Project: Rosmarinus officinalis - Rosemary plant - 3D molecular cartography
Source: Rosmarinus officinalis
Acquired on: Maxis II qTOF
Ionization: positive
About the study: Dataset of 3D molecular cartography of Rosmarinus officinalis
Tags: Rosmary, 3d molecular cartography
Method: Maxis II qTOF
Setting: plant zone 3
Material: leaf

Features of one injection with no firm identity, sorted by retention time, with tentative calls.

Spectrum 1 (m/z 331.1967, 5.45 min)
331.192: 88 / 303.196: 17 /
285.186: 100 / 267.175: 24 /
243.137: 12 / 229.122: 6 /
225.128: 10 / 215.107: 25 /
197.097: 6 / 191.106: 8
Reads as calcium adduct ion (CaC16H35O2S+).

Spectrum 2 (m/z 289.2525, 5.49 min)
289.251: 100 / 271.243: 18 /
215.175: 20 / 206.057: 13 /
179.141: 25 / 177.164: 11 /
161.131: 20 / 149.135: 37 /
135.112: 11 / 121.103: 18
Composition C20H33O+; not identified further. Much of the strong signal is not assigned to this ion.

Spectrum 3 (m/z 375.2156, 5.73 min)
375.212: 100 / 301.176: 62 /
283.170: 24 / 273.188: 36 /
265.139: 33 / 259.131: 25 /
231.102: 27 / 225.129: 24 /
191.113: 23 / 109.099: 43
Not annotated.

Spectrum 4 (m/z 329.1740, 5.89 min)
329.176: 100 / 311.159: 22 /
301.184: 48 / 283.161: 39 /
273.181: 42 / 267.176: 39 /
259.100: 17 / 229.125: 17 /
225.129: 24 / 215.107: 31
Composition C20H25O4+; not identified further. Much of the strong signal is not assigned to this ion.

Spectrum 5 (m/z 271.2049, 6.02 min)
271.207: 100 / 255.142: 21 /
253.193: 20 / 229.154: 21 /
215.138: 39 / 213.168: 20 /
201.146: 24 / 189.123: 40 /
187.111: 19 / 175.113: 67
Mass differences fit H2O to 253.193.

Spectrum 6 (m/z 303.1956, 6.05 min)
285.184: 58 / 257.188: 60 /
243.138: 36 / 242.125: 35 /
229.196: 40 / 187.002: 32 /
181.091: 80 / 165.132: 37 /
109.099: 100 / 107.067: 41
Mass differences fit H2O to 285.184, C2H2O3 to 229.196.

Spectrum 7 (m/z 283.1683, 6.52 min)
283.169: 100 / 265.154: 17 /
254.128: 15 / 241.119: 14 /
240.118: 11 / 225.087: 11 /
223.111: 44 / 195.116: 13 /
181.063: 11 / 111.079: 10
Tentatively Miltirone, CC(C)C1=Cc2ccc3c(c2C(=O)C1=O)CCCC3(C)C (C19H22O2, [M+H]+).

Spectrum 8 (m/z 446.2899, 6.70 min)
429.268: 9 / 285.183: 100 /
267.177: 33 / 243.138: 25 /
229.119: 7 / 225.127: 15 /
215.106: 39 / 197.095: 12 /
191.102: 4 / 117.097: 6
Ion formula probably C26H40NO5+.
Annotated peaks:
285.183 C19H25O2+ (C7H15NO3 lost)
243.138 C16H19O2+
225.127 C16H17O+
215.106 C14H15O2+
197.095 C14H13O+

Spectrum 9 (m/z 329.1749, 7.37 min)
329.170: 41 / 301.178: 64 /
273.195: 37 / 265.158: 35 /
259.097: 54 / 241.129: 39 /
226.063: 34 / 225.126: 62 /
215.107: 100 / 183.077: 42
Composition C20H25O4+; not identified further.

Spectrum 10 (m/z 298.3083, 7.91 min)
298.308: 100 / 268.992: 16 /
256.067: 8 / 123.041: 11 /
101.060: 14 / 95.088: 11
Ion formula probably C19H40NO+. A better scan would help confirm this.

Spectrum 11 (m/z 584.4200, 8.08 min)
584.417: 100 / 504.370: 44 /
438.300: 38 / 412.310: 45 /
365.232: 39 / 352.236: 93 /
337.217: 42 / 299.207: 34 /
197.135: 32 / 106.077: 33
Unassigned.

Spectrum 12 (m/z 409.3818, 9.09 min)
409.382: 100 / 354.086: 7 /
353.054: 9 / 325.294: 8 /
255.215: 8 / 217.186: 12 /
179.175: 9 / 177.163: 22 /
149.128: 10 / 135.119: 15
Unassigned.

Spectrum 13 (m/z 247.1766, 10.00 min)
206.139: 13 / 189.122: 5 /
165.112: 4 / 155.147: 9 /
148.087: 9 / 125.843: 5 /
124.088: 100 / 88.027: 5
Tentative formulas, best first: C10H23N4O3+ (55% of fragment height).
